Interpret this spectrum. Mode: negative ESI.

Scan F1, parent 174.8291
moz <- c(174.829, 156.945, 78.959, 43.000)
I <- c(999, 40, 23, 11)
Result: Likely inorganic or metal-containing ion. This scan alone may not settle the call. Estimated probability 0.78. RT 7.5 min. CE 77.

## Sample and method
Organism or sample type: Escherichia coli
MS platform: Thermo Orbitrap Exploris 240
Preparation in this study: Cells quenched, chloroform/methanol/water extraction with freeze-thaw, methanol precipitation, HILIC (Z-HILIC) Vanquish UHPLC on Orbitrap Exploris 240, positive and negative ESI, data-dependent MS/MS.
Strain: clinical isolate
Treatment: untreated growth control
Material: bacterial cell pellet
Time: 0 h
Title: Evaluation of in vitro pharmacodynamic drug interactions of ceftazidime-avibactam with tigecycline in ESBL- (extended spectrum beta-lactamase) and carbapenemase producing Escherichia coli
